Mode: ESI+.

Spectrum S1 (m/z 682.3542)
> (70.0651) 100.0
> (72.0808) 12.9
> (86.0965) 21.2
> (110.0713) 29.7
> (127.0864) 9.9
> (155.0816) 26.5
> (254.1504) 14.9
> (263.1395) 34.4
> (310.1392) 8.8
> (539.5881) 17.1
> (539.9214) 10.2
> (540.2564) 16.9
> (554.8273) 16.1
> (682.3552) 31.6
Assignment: Small ions: 155.0816 C7H11N2O2+, 110.0713 C5H8N3+, 70.0651 C4H8N+. Often a marker: 110.0713 (histidine immonium), 70.0651 (proline immonium); isomers are possible. Tentative formulas, best first: C33H52N3O12+ 0.14.

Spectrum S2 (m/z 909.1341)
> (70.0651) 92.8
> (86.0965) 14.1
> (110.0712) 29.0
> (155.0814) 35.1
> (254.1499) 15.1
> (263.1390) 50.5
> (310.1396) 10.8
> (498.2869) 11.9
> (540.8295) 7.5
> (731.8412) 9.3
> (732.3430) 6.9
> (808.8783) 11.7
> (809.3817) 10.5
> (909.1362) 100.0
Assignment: Small ions: 155.0814 C7H11N2O2+, 110.0712 C5H8N3+, 70.0651 C4H8N+. Often a marker: 110.0712 (histidine immonium), 70.0651 (proline immonium); isomers are possible.

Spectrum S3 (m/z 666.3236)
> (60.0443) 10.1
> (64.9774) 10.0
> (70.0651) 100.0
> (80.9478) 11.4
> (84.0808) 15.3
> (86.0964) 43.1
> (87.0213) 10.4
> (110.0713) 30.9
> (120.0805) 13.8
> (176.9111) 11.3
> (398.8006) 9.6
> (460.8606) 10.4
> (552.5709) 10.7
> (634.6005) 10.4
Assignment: Small ions: 110.0713 C5H8N3+, 86.0964 C5H12N+, 70.0651 C4H8N+. Often a marker: 110.0713 (histidine immonium), 86.0964 (leucine or isoleucine immonium), 70.0651 (proline immonium); isomers are possible.

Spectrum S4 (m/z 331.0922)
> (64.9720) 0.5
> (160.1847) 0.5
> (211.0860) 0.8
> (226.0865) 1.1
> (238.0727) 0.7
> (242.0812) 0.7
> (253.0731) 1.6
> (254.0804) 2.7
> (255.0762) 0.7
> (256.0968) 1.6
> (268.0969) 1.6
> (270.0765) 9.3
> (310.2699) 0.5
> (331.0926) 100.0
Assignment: Likely COC(=O)c1c(C)nc(C)c(C(=O)O)c1-c1ccccc1[N+](=O)[O-] (C16H14N2O6, [M+H]+). Estimated probability 0.71.
Possible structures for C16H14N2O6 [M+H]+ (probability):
  COC(=O)c1c(C)nc(C)c(C(=O)O)c1-c1ccccc1[N+](=O)[O-] (0.71)
  other (0.29)

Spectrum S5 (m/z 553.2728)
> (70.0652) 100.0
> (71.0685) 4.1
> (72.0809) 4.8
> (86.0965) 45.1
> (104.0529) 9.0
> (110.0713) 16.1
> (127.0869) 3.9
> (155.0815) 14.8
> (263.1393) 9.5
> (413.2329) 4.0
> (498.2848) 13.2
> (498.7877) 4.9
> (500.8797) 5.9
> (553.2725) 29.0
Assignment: Small ions: 110.0713 C5H8N3+, 86.0965 C5H12N+, 70.0652 C4H8N+. Often a marker: 110.0713 (histidine immonium), 86.0965 (leucine or isoleucine immonium), 70.0652 (proline immonium); isomers are possible.

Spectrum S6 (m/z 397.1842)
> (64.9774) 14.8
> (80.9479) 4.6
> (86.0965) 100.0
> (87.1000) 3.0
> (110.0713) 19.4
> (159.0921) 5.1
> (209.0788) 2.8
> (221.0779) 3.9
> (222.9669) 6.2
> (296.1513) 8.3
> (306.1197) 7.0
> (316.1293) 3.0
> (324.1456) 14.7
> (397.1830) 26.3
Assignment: Small ions: 159.0921 C10H11N2+, 110.0713 C5H8N3+, 86.0965 C5H12N+. Often a marker: 110.0713 (histidine immonium), 86.0965 (leucine or isoleucine immonium); isomers are possible.

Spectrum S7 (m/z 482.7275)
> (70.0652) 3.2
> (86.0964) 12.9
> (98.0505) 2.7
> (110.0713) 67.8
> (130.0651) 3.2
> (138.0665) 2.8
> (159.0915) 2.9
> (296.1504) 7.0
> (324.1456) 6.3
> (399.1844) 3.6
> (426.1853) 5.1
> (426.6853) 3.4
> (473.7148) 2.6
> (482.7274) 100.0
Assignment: Small ions: 110.0713 C5H8N3+, 86.0964 C5H12N+. Often a marker: 110.0713 (histidine immonium), 86.0964 (leucine or isoleucine immonium); isomers are possible.

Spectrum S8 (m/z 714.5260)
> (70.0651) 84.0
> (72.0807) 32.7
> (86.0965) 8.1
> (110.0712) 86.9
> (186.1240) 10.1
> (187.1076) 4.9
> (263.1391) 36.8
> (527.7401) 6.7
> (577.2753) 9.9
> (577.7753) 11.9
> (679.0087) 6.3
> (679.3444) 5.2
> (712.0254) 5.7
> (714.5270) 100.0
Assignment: Small ions: 110.0712 C5H8N3+, 72.0807 C4H10N+, 70.0651 C4H8N+. Often a marker: 110.0712 (histidine immonium), 70.0651 (proline immonium); isomers are possible.

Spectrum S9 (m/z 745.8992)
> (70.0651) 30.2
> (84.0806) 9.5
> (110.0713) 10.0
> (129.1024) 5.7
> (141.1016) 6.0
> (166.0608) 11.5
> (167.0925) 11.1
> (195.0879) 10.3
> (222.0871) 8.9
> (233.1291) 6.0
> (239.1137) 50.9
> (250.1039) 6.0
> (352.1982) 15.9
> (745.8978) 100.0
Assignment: Small ions: 167.0925 C7H11N4O+, 166.0608 C7H8N3O2+, 70.0651 C4H8N+. Often a marker: 70.0651 (proline immonium); isomers are possible.

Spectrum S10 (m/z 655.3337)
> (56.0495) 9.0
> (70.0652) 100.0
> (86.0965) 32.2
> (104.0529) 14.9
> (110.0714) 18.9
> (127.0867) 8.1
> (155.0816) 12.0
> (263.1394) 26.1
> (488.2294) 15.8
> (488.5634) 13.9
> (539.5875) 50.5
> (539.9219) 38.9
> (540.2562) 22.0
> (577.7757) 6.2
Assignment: Small ions: 110.0714 C5H8N3+, 86.0965 C5H12N+, 70.0652 C4H8N+. Often a marker: 110.0714 (histidine immonium), 86.0965 (leucine or isoleucine immonium), 70.0652 (proline immonium); isomers are possible.

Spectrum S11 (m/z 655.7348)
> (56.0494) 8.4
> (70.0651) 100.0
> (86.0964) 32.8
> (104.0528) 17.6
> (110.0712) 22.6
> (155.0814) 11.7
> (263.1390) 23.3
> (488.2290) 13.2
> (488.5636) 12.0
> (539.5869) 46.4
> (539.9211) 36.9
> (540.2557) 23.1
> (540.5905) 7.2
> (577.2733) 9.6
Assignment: Small ions: 110.0712 C5H8N3+, 86.0964 C5H12N+, 70.0651 C4H8N+. Often a marker: 110.0712 (histidine immonium), 86.0964 (leucine or isoleucine immonium), 70.0651 (proline immonium); isomers are possible.

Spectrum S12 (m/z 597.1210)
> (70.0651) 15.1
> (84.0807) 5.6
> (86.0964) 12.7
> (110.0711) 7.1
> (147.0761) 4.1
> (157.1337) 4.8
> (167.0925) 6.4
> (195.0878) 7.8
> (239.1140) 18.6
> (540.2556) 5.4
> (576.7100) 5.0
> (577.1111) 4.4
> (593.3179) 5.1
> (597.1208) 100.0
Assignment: Small ions: 110.0711 C5H8N3+, 86.0964 C5H12N+, 70.0651 C4H8N+. Often a marker: 110.0711 (histidine immonium), 86.0964 (leucine or isoleucine immonium), 70.0651 (proline immonium); isomers are possible.

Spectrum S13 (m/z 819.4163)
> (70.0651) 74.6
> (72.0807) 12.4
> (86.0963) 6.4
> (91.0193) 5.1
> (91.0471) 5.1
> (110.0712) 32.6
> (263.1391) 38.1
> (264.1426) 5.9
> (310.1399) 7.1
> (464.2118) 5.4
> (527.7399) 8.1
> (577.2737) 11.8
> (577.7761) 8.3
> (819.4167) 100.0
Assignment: Small ions: 110.0712 C5H8N3+, 72.0807 C4H10N+, 70.0651 C4H8N+. Often a marker: 110.0712 (histidine immonium), 70.0651 (proline immonium); isomers are possible.

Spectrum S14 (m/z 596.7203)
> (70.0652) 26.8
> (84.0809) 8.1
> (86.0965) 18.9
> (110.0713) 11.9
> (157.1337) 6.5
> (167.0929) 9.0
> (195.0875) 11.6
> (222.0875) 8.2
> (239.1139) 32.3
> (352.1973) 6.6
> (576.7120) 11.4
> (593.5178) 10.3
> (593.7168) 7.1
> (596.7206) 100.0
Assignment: Small ions: 110.0713 C5H8N3+, 86.0965 C5H12N+, 70.0652 C4H8N+. Often a marker: 110.0713 (histidine immonium), 86.0965 (leucine or isoleucine immonium), 70.0652 (proline immonium); isomers are possible.

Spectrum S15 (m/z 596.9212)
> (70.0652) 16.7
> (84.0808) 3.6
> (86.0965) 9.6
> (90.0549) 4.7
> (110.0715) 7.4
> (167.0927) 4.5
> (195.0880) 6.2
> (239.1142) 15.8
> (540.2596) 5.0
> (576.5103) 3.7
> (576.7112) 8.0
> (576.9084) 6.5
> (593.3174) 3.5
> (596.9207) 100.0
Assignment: Small ions: 110.0715 C5H8N3+, 86.0965 C5H12N+, 70.0652 C4H8N+. Often a marker: 110.0715 (histidine immonium), 86.0965 (leucine or isoleucine immonium), 70.0652 (proline immonium); isomers are possible.
